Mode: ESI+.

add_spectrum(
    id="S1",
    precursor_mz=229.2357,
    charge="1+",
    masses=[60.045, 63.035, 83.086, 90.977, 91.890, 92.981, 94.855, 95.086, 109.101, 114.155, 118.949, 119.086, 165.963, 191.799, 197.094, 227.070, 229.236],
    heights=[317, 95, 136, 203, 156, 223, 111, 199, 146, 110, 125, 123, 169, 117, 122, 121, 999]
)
Ion formula probably C14H30NO+. What was isolated is the M+1 isotope of that ion. tR 5.7 min.

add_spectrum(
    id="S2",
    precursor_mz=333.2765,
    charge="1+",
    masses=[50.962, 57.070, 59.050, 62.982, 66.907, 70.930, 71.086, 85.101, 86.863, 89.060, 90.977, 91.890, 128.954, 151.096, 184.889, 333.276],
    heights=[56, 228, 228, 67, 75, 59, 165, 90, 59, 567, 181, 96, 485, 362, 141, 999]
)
Ion formula C20H38NaO2+; adduct and structure open. This ion alone may not settle the call. tR 6.4 min.

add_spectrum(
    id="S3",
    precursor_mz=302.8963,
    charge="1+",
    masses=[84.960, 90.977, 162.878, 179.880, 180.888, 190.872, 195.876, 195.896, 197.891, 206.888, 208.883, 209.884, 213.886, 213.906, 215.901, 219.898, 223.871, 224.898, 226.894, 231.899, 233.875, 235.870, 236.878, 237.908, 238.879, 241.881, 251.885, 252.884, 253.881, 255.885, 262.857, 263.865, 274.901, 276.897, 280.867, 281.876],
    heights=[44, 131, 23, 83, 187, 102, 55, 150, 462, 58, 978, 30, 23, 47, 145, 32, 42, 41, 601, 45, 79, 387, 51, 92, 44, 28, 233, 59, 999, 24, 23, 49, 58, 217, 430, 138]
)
Reads as inorganic or metal-containing ion. tR 8.6 min.

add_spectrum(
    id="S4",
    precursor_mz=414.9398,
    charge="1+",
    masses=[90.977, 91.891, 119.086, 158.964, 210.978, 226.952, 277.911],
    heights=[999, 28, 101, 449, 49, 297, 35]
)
Reads as inorganic or metal-containing ion. tR 8.3 min.

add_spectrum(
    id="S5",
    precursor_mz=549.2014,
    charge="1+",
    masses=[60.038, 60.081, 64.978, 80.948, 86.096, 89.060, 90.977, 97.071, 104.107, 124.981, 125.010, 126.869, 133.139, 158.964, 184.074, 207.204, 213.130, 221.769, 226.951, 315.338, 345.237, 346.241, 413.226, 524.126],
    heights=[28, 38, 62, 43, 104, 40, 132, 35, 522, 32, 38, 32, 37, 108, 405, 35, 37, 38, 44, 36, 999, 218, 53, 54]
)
Fragments with one fitting formula: 104.107 C5H14NO+, 86.096 C5H12N+. Commonly read as 104.107 (choline), though other structures fit. tR 5.9 min.

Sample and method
Organism: Homo sapiens
MS platform: Q Exactive
Study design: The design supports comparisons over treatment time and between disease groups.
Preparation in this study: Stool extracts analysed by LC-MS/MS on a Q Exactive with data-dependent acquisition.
Run details: clinical group: ulcerative colitis; time: week 0; material: feces
Title: Untargeted Metabolomics Samples UCSD
